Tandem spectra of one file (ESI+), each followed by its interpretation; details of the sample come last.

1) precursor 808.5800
146.9820;58% [C2H5NaO4P+]
184.0736;17%
603.5352;33%
625.5168;100%
749.5099;55% [C41H75NaO8P+ loss of C3H9N]
808.5845;30% [precursor]
Annotation?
Best ion formula, uncertain: C44H84NNaO8P+. Class: Glycerophospholipids. Observed at 21.2 min.

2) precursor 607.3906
439.2033;24% [C26H32O4P+]
495.2661;100% [C30H40O4P+]
551.3293;26% [C34H48O4P+ loss of C4H8]
Which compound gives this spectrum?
C38H56O4P+; most likely C38H55O4P as [M+H]+. No structure assigned. Class: Organic phosphoric acids and derivatives. Observed at 21.3 min.
Chance of each structure for C38H55O4P [M+H]+: 16% CC(C)(C)c1ccc(OP(=O)(Oc2ccc(C(C)(C)C)cc2C(C)(C)C)Oc2ccc(C(C)(C)C)cc2C(C)(C)C)cc1 (in silico); 4% (2-tert-butylphenyl) bis(2,4-ditert-butylphenyl) phosphate, CC(C)(C)c1ccc(OP(=O)(Oc2ccccc2C(C)(C)C)Oc2ccc(C(C)(C)C)cc2C(C)(C)C)c(C(C)(C)C)c1; 80% not listed

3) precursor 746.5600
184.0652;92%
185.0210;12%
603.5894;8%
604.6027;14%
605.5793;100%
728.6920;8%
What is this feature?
Formula candidates: C41H82NO6P2+, score 0.42. Observed at 21.3 min.

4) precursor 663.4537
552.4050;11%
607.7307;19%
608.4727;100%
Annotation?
Ion formula C42H64O4P+; adduct and structure open. A better scan would help confirm this. Much of the strong signal is not assigned to this ion. Observed at 21.4 min.

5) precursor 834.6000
146.9819;39% [C2H5NaO4P+]
629.5509;23%
651.5323;100%
775.5250;56% [C43H77NaO8P+ loss of C3H9N]
834.5997;32% [precursor]
Which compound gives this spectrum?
Best ion formula, uncertain: C46H86NNaO8P+. Class: Glycerophospholipids. Observed at 21.4 min.

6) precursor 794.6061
184.0157;100% [C7H7NO3P+]
526.3453;12%
653.5666;21%
734.5996;36% [C45H83O5P+•]
735.5524;63%
Annotation?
A weak lead: PC 38:3, C46H86NO8P, [M+H-H2O]+. A better scan would help confirm this. Observed at 21.7 min.

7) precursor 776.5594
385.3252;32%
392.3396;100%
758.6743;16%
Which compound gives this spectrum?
Ion formula C45H79NO7P+; adduct and structure open. A better scan would help confirm this. Observed at 21.7 min.

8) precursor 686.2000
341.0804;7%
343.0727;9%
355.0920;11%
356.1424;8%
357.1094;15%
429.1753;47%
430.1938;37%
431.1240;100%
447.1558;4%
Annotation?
Likely siloxane background ion. A better scan would help confirm this. Observed at 21.8 min.

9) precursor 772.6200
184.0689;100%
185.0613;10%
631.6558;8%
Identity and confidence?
Best ion formula, uncertain: C44H87NO7P+. Observed at 21.8 min.

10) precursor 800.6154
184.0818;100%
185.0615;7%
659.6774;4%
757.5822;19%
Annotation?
Ion formula C45H87NO8P+; adduct and structure open. A better scan would help confirm this. Observed at 21.9 min.

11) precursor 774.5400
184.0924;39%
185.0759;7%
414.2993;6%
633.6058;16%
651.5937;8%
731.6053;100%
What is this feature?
Best ion formula, uncertain: C43H78NNaO7P+. A better scan would help confirm this. Much of the strong signal is not assigned to this ion. Observed at 22.0 min.

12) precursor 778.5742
361.3204;6%
387.3418;37%
392.3304;100%
418.3674;31% [C27H48NO2+]
637.6132;7%
760.6901;19%
What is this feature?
Ion formula C45H81NO7P+; adduct and structure open. Class: Glycerophospholipids. A better scan would help confirm this. Observed at 22.0 min.

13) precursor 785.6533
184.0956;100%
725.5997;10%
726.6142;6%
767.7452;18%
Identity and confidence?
Best ion formula, uncertain: C45H90N2O6P+. A better scan would help confirm this. Observed at 22.0 min.

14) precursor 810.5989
146.9821;100% [C2H5NaO4P+]
184.0737;41%
467.2539;5% [C23H41NaO6P+]
605.5515;50% [C39H73O4+]
626.5762;5%
627.5323;68%
751.5251;20% [C41H77NaO8P+ loss of C3H9N]
810.6005;7% [precursor]
What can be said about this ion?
Ion formula C44H86NNaO8P+; adduct and structure open. A better scan would help confirm this. Observed at 22.0 min.

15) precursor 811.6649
184.1117;100% [C13H14N+]
627.6196;11%
628.6215;8%
751.6271;96% [C45H86NO5P+•]
752.5516;65%
753.5346;9%
793.7000;20%
Annotation?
Probably SM 42:3;O2, C47H91N2O6P, as [M+H]+. A better scan would help confirm this. Observed at 22.2 min.

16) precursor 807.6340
146.9821;11% [C2H5NaO4P+]
624.5695;100%
748.5627;37% [C42H80NNaO6P+ loss of C3H9N]
Identity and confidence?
A weak lead: SM 40:2;O2, C45H89N2O6P, [M+Na]+. Observed at 22.3 min.

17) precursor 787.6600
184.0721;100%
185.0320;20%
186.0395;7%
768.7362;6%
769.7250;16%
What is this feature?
Best ion formula, uncertain: C45H90N2O6P+. What was isolated is the M+2 isotope of that ion. Observed at 22.4 min.

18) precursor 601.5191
93.0698;5% [C7H9+]
95.0854;24% [C7H11+]
97.1011;8% [C7H13+]
107.0856;6% [C8H11+]
109.1012;16% [C8H13+]
121.1014;14% [C9H13+]
123.1170;11% [C9H15+]
135.1171;12% [C10H15+]
137.1328;7% [C10H17+]
149.1328;7% [C11H17+]
161.1327;4% [C12H17+]
163.1484;5% [C12H19+]
245.2270;5% [C18H29+]
263.2375;13% [C18H31O+]
265.2529;8% [C18H33O+]
527.4832;9% [C36H63O2+ loss of C3H6O2]
545.4940;14% [C36H65O3+ loss of C3H4O]
601.5198;100% [precursor]
What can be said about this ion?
Best ion formula, uncertain: C39H69O4+. Observed at 22.5 min.

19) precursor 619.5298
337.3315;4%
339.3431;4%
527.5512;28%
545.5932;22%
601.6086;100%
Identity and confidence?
Likely inorganic or metal-containing ion. Observed at 22.6 min.

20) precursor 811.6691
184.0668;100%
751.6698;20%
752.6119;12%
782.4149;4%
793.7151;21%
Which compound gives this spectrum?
Ion formula C47H92N2O6P+; adduct and structure open. A better scan would help confirm this. Much of the strong signal is not assigned to this ion. Observed at 22.7 min.

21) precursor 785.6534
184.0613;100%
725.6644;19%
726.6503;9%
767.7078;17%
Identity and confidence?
Best ion formula, uncertain: C45H90N2O6P+. Observed at 22.7 min.

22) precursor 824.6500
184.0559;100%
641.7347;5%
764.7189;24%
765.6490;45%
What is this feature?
Best ion formula, uncertain: C48H91NO7P+. A better scan would help confirm this. Much of the strong signal is not assigned to this ion. Observed at 22.7 min.

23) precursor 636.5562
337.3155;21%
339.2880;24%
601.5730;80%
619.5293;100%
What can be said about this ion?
Likely inorganic or metal-containing ion. Observed at 22.7 min.

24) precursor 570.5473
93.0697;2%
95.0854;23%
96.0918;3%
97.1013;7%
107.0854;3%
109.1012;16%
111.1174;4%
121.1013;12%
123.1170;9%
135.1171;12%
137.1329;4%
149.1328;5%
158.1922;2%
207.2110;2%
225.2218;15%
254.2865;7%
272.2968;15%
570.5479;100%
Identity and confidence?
Small ions: 149.1328 C11H17+, 137.1329 C10H17+, 135.1171 C10H15+, 123.1170 C9H15+, 121.1013 C9H13+, 111.1174 C8H15+, 109.1012 C8H13+, 107.0854 C8H11+, 97.1013 C7H13+, 95.0854 C7H11+, 93.0697 C7H9+. Observed at 22.7 min.

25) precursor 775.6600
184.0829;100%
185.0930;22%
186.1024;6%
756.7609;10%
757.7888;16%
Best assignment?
Best ion formula, uncertain: C44H90N2O6P+. What was isolated is the M+2 isotope of that ion. Observed at 22.7 min.

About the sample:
Instrument: LTQ Velos ETD
Study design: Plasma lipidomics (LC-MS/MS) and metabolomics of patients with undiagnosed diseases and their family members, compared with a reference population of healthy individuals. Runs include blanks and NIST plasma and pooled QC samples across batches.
Run type: pooled QC
Method: LC-MS/MS lipidomics, positive mode
Dataset: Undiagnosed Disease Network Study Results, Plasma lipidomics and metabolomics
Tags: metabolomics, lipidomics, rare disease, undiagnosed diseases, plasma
